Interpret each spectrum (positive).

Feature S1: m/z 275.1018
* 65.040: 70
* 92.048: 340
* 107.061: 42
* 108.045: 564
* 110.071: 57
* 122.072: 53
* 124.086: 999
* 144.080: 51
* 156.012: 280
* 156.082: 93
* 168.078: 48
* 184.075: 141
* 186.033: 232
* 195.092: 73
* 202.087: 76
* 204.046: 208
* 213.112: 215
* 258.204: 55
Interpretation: Small ions: 144.080 C10H10N+, 124.086 C6H10N3+, 110.071 C5H8N3+, 108.045 C6H6NO+. tR 3.5 min.

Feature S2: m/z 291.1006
* 73.011: 172 = C3H5S+
* 84.045: 407 = C4H6NO+
* 99.025: 150 = C5H7S+
* 103.020: 32
* 116.052: 95 = C5H10NS+
* 130.049: 118 = C5H8NO3+
* 145.031: 999 = C6H9O2S+
* 146.033: 61
* 147.032: 38
* 162.059: 111 = C6H12NO2S+
Interpretation: Tentatively CC=CSCC(NC(=O)CCC(N)C(=O)O)C(=O)O (C11H18N2O5S, [M+H]+). Likely class: Carboxylic acids and derivatives. Confidence 0.64. tR 1.8 min.
Possible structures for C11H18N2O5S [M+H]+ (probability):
  CC=CSCC(NC(=O)CCC(N)C(=O)O)C(=O)O 0.64
  none of these 0.36

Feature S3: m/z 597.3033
* 81.069: 56 = C6H9+
* 98.983: 36
* 133.100: 35
* 155.010: 199 = C3H8O5P+
* 173.018: 52
* 261.035: 54 = C6H14O9P+
* 263.235: 75
* 335.074: 44 = C9H20O11P+
* 337.274: 999 = C21H37O3+
* 338.276: 205
* 339.280: 55
Interpretation: Tentatively the lipid LPI 18:2 (C27H49O12P, [M+H]+). Confidence 0.66. tR 6.7 min.

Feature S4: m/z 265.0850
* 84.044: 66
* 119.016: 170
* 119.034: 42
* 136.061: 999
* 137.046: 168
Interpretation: Small ions: 137.046 C5H5N4O+, 84.044 C4H6NO+. tR 0.4 min.

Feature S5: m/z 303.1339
* 86.098: 34
* 110.070: 42
* 160.076: 53 = C10H10NO+
* 195.091: 999 = C13H11N2+
* 196.095: 146
* 206.082: 65
* 207.088: 77
* 208.096: 45 = C11H14NO3+
* 225.102: 47 = C14H13N2O+
* 241.098: 186
* 249.100: 39
* 267.113: 96 = C16H15N2O2+
* 285.123: 838 = C16H17N2O3+
* 286.125: 54
Interpretation: Tentatively Aspergillspin B, OCC(O)C(O)CC(O)c1nccc2c1[nH]c1ccccc12 (C16H18N2O4, [M+H]+). Likely class: Harmala alkaloids. Confidence 0.61. tR 3.2 min.
Possible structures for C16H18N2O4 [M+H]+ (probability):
  Aspergillspin B, OCC(O)C(O)CC(O)c1nccc2c1[nH]c1ccccc12 0.61
  none of these 0.39

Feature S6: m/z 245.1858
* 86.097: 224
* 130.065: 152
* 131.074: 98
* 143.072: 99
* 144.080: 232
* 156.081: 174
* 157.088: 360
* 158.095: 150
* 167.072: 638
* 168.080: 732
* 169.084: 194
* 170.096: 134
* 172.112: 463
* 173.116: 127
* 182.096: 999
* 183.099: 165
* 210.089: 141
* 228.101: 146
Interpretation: Ion C12H25N2O3+, likely [M+H]+ of C12H24N2O3; structure open. Much of the strong signal is not assigned to this ion. tR 3.3 min.

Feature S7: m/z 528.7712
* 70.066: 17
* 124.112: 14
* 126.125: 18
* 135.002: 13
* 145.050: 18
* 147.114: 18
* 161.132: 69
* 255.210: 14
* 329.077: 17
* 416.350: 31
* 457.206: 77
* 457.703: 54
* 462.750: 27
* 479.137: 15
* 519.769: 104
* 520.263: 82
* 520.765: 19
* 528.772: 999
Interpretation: Small ions: 161.132 C12H17+, 124.112 C8H14N+. tR 4.7 min.

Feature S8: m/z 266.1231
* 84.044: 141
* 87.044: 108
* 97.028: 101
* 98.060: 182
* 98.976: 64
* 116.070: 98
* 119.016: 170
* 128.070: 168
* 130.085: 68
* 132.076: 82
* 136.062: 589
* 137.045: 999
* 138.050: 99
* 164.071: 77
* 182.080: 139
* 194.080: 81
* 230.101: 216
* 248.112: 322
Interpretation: Ion formula C10H20NO7+; adduct and structure open. A better scan would help confirm this. tR 0.3 min.

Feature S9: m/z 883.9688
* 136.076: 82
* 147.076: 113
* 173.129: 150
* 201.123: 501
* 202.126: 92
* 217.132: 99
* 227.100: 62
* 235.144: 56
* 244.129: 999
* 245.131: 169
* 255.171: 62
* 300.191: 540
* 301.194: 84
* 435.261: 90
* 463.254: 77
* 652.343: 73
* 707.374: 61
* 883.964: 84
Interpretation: Small ions: 147.076 C5H11N2O3+, 136.076 C8H10NO+. tR 4.5 min.

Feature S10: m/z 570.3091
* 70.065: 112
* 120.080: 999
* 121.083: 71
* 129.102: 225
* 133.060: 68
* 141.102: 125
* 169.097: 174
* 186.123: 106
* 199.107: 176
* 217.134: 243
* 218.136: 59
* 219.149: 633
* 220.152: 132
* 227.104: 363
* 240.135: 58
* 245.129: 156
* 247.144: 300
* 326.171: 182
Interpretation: Small ions: 169.097 C8H13N2O2+, 141.102 C7H13N2O+, 129.102 C6H13N2O+, 120.080 C8H10N+, 70.065 C4H8N+. Possible markers: 120.080 (phenylalanine immonium). tR 4.5 min.

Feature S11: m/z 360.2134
* 72.081: 228 = C4H10N+
* 84.045: 225 = C4H6NO+
* 86.097: 103 = C5H12N+
* 102.055: 304 = C4H8NO2+
* 132.102: 92 = C6H14NO2+
* 138.091: 247 = C8H12NO+
* 155.117: 81 = C8H15N2O+
* 156.101: 304 = C8H14NO2+
* 157.104: 45
* 183.113: 872 = C9H15N2O2+
* 184.116: 105
* 201.123: 999 = C9H17N2O3+
* 202.126: 82
* 211.109: 43
* 229.120: 46
* 231.170: 51 = C11H23N2O3+
Interpretation: Tentatively Glu-Val-Leu, CC(C)CC(NC(=O)C(NC(=O)C(N)CCC(=O)O)C(C)C)C(=O)O or a related isomer (C16H29N3O6, [M+H]+). Confidence 0.52. tR 3.3 min.
Possible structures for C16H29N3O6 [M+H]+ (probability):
  Glu-Val-Leu, CC(C)CC(NC(=O)C(NC(=O)C(N)CCC(=O)O)C(C)C)C(=O)O 0.32
  Glu-Val-Ile, CCC(C)C(NC(=O)C(NC(=O)C(N)CCC(=O)O)C(C)C)C(=O)O 0.11
  none of these 0.57

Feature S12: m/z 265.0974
* 84.082: 89
* 105.037: 77
* 167.061: 160 = C11H7N2+
* 169.018: 75
* 185.072: 87 = C11H9N2O+
* 186.076: 65
* 187.028: 119
* 205.078: 88
* 206.084: 999 = C14H10N2+•
* 207.090: 313
* 208.090: 74
* 219.091: 252 = C15H11N2+
* 220.092: 85
* 223.085: 85
* 235.086: 125 = C15H11N2O+
* 247.087: 449 = C16H11N2O+
* 248.089: 118
* 265.097: 696 = C16H13N2O2+ precursor
Interpretation: Likely Perlolyrine, OCc1ccc(-c2nccc3c2[nH]c2ccccc23)o1 (C16H12N2O2, [M+H]+). Confidence 0.73. tR 4.1 min.
Possible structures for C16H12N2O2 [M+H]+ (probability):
  Perlolyrine, OCc1ccc(-c2nccc3c2[nH]c2ccccc23)o1 0.73
  none of these 0.27

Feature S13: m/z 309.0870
* 180.080: 43 = C13H10N+
* 205.075: 81 = C14H9N2+
* 206.084: 210 = C14H10N2+•
* 207.091: 97 = C14H11N2+
* 217.075: 39
* 232.063: 35
* 234.081: 49
* 235.085: 84
* 263.081: 999 = C16H11N2O2+
* 264.084: 154
* 281.092: 58 = C16H13N2O3+
* 291.075: 41 = C17H11N2O3+
Interpretation: Likely Flazin, O=C(O)c1cc2c([nH]c3ccccc32)c(-c2ccc(CO)o2)n1 (C17H12N2O4, [M+H]+). Confidence 0.81. tR 4.7 min.
Possible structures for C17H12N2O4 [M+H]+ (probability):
  Flazin, O=C(O)c1cc2c([nH]c3ccccc32)c(-c2ccc(CO)o2)n1 0.81
  none of these 0.19

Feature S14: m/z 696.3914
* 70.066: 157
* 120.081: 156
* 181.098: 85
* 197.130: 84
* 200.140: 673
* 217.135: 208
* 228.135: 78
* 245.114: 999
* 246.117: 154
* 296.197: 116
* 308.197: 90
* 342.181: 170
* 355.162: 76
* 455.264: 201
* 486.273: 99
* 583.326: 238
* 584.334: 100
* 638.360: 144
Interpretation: Small ions: 120.081 C8H10N+, 70.066 C4H8N+. Possible markers: 120.081 (phenylalanine immonium), 70.066 (proline immonium). tR 5.1 min.

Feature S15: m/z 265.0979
* 167.060: 87 = C11H7N2+
* 185.072: 48
* 205.074: 37
* 206.084: 930 = C14H10N2+•
* 207.090: 314
* 208.093: 49
* 219.091: 227 = C15H11N2+
* 220.095: 46
* 235.085: 76
* 247.085: 329 = C16H11N2O+
* 248.091: 108
* 265.097: 999 = C16H13N2O2+ precursor
Interpretation: Likely Perlolyrine, OCc1ccc(-c2nccc3c2[nH]c2ccccc23)o1 (C16H12N2O2, [M+H]+). Confidence 0.74. tR 4.1 min.
Possible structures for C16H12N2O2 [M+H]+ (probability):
  Perlolyrine, OCc1ccc(-c2nccc3c2[nH]c2ccccc23)o1 0.74
  none of these 0.26

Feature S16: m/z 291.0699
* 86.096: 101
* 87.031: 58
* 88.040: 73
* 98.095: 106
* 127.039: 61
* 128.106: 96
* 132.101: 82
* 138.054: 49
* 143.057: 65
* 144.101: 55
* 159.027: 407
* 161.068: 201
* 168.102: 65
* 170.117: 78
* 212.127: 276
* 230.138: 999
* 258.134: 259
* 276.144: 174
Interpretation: Ion formula C10H12N4NaO5+; adduct and structure open. Much of the strong signal is not assigned to this ion. tR 0.4 min.

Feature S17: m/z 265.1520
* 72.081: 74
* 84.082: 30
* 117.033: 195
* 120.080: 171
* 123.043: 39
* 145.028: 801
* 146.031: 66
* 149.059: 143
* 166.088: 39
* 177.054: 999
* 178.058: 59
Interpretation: Small ions: 72.081 C4H10N+. tR 3.1 min.

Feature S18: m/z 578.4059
* 110.071: 22
* 114.091: 46 = C6H12NO+
* 115.088: 19
* 145.049: 16 = C6H9O4+
* 147.118: 35
* 161.132: 59 = C12H17+
* 255.210: 174 = C19H27+
* 256.218: 18 = C19H28+•
* 273.221: 19 = C19H29O+
* 435.273: 43 = C25H39O6+
* 436.294: 15
* 560.396: 74 = C33H54NO6+
* 561.398: 31
* 576.392: 21
* 578.406: 999 = C33H56NO7+ precursor
Interpretation: Tentatively CC1CCC2(NC1)OC1CC3C4CCC5CC(OC6OC(CO)C(O)C(O)C6O)CCC5(C)C4CCC3(C)C1C2C or a related isomer (C33H55NO7, [M+H]+). Confidence 0.70. tR 4.7 min.
Possible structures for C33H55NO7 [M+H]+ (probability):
  CC1CCC2(NC1)OC1CC3C4CCC5CC(OC6OC(CO)C(O)C(O)C6O)CCC5(C)C4CCC3(C)C1C2C 0.70
  none of these 0.30

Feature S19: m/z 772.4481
* 592.387: 175
* 593.385: 56 = C37H53O6+
* 622.030: 32
* 752.430: 37
* 754.437: 999 = C39H64NO13+
* 755.441: 398
* 756.446: 126
Interpretation: Ion C39H66NO14+, likely [M+H]+ of C39H65NO14; structure open. Confidence 0.77. tR 3.9 min.

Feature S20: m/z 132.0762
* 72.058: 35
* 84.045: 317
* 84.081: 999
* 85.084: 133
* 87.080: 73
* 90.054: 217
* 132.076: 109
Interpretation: Ion formula probably C4H10N3O2+. Much of the strong signal is not assigned to this ion. tR 0.3 min.

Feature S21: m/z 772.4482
* 245.115: 32
* 592.385: 82 = C33H54NO8+
* 593.388: 40
* 754.438: 999 = C39H64NO13+
* 755.440: 482
* 756.441: 141
* 772.444: 31 = C39H66NO14+ precursor
Interpretation: Ion C39H66NO14+, likely [M+H]+ of C39H65NO14; structure open. Confidence 0.77. tR 3.7 min.

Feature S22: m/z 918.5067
* 127.039: 17 = C6H7O3+
* 145.050: 37
* 162.127: 35 = C11H16N+
* 163.063: 24 = C9H9NO2+•
* 177.055: 22 = C10H9O3+
* 303.051: 24
* 304.052: 17
* 414.338: 17 = C27H44NO2+
* 432.351: 29
* 622.033: 13
* 900.497: 45 = C45H74NO17+
* 901.500: 31 = C45H75NO17+•
* 916.468: 16
* 918.508: 999 = C45H76NO18+ precursor
Interpretation: Ion formula probably C45H76NO18+. Confidence 0.76. tR 4.3 min.

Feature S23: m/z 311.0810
* 92.050: 154 = C6H6N+
* 108.044: 330 = C6H6NO+
* 141.052: 34
* 154.061: 101 = C6H8N3O2+
* 155.068: 69
* 156.011: 429 = C6H6NO2S+
* 156.076: 999 = C6H10N3O2+
* 157.079: 68
* 173.058: 83
* 218.023: 113 = C6H8N3O4S+
* 230.079: 61
* 245.103: 137 = C12H13N4O2+
* 311.080: 229 = C12H15N4O4S+ precursor
Interpretation: Likely Sulfadimethoxine, COc1cc(NS(=O)(=O)c2ccc(N)cc2)nc(OC)n1 (C12H14N4O4S, [M+H]+). Likely class: Benzene and substituted derivatives. Confidence 0.79. tR 4.5 min.
Possible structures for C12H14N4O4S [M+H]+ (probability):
  Sulfadimethoxine, COc1cc(NS(=O)(=O)c2ccc(N)cc2)nc(OC)n1 0.79
  sulphamoprine, COc1cc(OC)nc(NS(=O)(=O)c2ccc(N)cc2)n1 0.09
  Sulfadoxine, COc1ncnc(NS(=O)(=O)c2ccc(N)cc2)c1OC 0.05
  none of these 0.07

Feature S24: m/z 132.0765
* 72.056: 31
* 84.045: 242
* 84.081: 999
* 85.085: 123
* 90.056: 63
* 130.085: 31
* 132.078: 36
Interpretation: Ion formula probably C4H10N3O2+. Much of the strong signal is not assigned to this ion. tR 0.3 min.

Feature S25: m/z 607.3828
* 86.096: 71 = C5H12N+
* 136.075: 68 = C8H10NO+
* 153.018: 61 = C7H5O4+
* 169.134: 433 = C9H17N2O+
* 197.128: 587 = C10H17N2O2+
* 198.138: 56
* 213.123: 999 = C10H17N2O3+
* 214.128: 104
* 273.077: 152 = C16H9N4O+
* 296.197: 786 = C15H26N3O3+
* 297.202: 74
* 312.195: 81 = C20H26NO2+
* 367.271: 144 = C19H35N4O3+
* 394.251: 68
* 395.263: 269 = C20H35N4O4+
* 435.267: 65
* 493.245: 58
* 592.380: 67
Interpretation: Tentatively CC(C)C(NC(=O)C1CCCN1)C(=O)NC(C(=O)NC(C(=O)N1CCCC1C(=O)N1CCCC1C(=O)O)C(C)C)C(C)C or a related isomer (C30H50N6O7, [M+H]+). Likely class: Polypeptides. Confidence 0.62. tR 3.8 min.
Possible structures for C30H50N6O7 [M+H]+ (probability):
  CC(C)C(NC(=O)C1CCCN1)C(=O)NC(C(=O)NC(C(=O)N1CCCC1C(=O)N1CCCC1C(=O)O)C(C)C)C(C)C 0.62
  CC(C)C(N)C(=O)N1CCCC1C(=O)NC(C(=O)NC(C(=O)N1CCCC1C(=O)N1CCCC1C(=O)O)C(C)C)C(C)C (in silico) 0.04
  none of these 0.34

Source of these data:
Source given for the study: food metagenome
Instrument: maXis
Study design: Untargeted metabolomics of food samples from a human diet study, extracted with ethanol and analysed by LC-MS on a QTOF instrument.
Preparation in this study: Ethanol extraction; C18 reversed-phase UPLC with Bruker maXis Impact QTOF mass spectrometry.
Sample metadata: material: food; method: C18 RP-UPLC, Bruker maXis Impact QTOF; extract: ethanol
Data set: ONR - Human Diet - QTOF
MassIVE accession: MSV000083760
